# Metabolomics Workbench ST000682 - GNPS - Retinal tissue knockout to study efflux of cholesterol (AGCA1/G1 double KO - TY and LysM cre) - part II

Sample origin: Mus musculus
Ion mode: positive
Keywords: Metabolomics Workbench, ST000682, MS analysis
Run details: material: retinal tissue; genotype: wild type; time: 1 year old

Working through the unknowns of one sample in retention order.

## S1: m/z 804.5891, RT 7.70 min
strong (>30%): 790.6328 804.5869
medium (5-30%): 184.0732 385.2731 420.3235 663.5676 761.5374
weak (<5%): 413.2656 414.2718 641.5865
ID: Tentative composition C45H84NNaO7P+. A better scan would help confirm this.

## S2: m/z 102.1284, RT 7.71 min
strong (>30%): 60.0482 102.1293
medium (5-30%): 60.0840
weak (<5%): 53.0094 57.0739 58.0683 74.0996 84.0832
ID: Tentative composition C6H16N+.

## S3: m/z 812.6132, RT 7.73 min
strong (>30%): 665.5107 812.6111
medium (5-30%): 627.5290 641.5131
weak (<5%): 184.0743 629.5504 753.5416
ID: Tentatively the lipid PC 36:0 (C44H88NO8P, [M+Na]+). A better scan would help confirm this.

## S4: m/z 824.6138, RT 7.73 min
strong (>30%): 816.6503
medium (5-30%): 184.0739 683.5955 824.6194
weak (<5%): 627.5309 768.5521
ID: Fragments: 683.5955 C45H79O4+, 184.0739 C5H15NO4P+. Tentative composition C47H87NO8P+. Much of the strong signal is not assigned to this ion.

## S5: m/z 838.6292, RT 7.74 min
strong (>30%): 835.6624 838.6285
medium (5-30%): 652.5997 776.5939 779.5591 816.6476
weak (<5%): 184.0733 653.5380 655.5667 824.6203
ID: Tentative composition C46H90NNaO8P+.

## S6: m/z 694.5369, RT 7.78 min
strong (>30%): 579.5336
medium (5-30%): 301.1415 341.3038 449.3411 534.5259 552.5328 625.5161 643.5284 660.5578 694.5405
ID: Fragments: 625.5161 C34H74O7P+, 552.5328 C35H70NO3+, 341.3038 C21H41O3+, 301.1415 C11H26O7P+. Tentative composition C37H77NO8P+.

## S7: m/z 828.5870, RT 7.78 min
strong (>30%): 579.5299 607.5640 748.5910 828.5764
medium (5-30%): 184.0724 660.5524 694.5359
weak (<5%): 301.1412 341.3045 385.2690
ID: Probably PE O-42:6, C47H84NO7P, as [M+Na]+. Another ion of the same compound would help confirm this.

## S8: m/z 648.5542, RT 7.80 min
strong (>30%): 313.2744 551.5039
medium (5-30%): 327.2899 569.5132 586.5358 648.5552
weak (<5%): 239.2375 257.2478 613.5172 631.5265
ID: Main product ions: 569.5132 C35H69O5+, 551.5039 C35H67O4+, 327.2899 C20H39O3+, 313.2744 C19H37O3+. Tentative composition C40H74NO5+.

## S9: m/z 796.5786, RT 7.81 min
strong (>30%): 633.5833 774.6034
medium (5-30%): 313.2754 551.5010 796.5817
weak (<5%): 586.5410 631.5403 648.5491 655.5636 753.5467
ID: C43H84NNaO8P+; most likely C43H84NO8P as [M+Na]+. No structure assigned. Class: Glycerophospholipids.

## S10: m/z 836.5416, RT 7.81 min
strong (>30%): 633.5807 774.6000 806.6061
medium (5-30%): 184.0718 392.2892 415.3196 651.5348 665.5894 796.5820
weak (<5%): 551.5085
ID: Fragments: 665.5894 C45H77O3+, 415.3196 C27H43O3+. Tentative composition C46H79NO10P+. Much of the strong signal is not assigned to this ion.

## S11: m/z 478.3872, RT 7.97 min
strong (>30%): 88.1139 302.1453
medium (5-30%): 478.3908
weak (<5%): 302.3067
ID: Tentative composition C29H52NO4+. A better scan would help confirm this. Much of the strong signal is not assigned to this ion.

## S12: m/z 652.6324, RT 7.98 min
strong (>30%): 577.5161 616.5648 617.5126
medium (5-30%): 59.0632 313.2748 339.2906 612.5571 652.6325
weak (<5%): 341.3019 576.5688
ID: Likely inorganic or metal-containing ion.

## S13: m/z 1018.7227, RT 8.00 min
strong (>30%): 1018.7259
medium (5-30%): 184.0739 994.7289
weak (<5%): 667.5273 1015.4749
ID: Tentative composition C62H101NO8P+. A better scan would help confirm this.

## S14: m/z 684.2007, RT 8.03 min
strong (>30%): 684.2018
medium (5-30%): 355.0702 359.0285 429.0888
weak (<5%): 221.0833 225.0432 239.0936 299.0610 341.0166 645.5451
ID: Likely siloxane background ion.

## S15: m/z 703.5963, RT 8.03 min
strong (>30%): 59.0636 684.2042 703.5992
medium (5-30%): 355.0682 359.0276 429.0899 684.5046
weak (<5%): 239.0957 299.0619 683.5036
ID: Composition C43H79N2O5+; not identified further. Another ion of the same compound would help confirm this. Much of the strong signal is not assigned to this ion.

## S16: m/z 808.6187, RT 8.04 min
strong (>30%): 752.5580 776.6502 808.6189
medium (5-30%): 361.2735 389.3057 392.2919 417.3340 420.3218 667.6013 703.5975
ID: Main product ions: 752.5580 C43H79NO7P+, 703.5975 C41H84O6P+, 389.3057 C25H41O3+, 361.2735 C23H37O3+. Tentative composition C47H87NO7P+. Class: Glycerophospholipids.

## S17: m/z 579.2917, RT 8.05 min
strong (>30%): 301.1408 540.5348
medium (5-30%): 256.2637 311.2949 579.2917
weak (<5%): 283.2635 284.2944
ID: Composition C32H44NaO8+; not identified further. A better scan would help confirm this.

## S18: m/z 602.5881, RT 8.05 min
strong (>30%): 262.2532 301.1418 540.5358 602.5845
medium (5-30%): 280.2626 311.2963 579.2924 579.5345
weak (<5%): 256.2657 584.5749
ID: Tentative composition C40H76NO2+. A better scan would help confirm this. Much of the strong signal is not assigned to this ion.

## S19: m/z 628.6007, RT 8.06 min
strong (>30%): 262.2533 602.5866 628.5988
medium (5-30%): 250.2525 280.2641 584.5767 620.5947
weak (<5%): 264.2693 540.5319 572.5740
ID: Candidate ion formulas, none certain: C42H78NO2+ (71% of fragment height). Under C42H78NO2+: main product ions: 602.5866 C40H76NO2+, 584.5767 C40H74NO+, 280.2641 C18H34NO+, 262.2533 C18H32N+, 250.2525 C17H32N+.

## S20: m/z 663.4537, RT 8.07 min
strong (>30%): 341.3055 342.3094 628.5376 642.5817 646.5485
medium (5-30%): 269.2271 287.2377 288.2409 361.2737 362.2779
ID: Tentative composition C42H64O4P+.

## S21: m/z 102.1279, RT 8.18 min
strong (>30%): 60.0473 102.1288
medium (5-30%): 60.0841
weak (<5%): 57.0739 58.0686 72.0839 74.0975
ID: Tentative composition C6H16N+.

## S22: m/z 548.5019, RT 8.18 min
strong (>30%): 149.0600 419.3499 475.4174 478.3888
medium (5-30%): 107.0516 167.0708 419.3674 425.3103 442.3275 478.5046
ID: Composition C35H66NO3+; not identified further. Class: Fatty Acyls. A better scan would help confirm this.

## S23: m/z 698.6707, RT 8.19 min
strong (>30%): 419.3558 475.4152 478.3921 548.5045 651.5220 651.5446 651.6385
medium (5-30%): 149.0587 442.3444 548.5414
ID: Unknown.

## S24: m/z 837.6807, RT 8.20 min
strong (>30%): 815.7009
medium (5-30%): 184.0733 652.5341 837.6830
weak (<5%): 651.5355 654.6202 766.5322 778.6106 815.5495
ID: Tentative composition C47H95N2NaO6P+. Much of the strong signal is not assigned to this ion.

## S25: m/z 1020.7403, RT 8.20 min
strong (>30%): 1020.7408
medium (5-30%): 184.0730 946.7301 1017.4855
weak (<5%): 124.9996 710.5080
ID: Probably PC 54:11, C62H102NO8P, as [M+H]+. Another ion of the same compound would help confirm this.

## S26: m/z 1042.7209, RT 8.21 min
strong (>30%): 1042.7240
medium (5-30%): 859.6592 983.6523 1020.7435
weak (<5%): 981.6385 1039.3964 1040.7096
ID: Composition C62H102NNaO8P+; not identified further. Class: Glycerophospholipids.

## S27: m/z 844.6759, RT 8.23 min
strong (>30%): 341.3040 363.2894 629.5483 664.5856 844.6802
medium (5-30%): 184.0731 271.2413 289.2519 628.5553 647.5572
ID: Fragment formulas: 664.5856 C41H78NO5+, 341.3040 C21H41O3+. Probably PC 40:1, C48H94NO8P, as [M+H]+.

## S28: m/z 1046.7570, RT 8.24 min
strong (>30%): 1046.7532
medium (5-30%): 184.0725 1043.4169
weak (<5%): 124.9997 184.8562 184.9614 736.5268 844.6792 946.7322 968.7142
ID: Peaks explained: 968.7142 C58H99NO8P+, 184.0725 C5H15NO4P+, 124.9997 C2H6O4P+. C64H105NO8P+; most likely C64H104NO8P as [M+H]+. No structure assigned.

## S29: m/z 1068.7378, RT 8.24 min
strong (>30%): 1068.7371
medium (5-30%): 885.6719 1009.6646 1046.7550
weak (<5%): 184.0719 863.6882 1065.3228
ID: C64H104NNaO8P+; most likely C64H104NO8P as [M+Na]+. No structure assigned.

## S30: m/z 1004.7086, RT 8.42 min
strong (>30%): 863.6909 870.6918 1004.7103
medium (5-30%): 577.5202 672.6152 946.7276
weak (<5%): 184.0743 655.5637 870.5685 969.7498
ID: Assigned ions: 577.5202 C37H69O4+, 184.0743 C5H15NO4P+. Probably PE 56:12, C61H98NO8P, as [M+H]+.
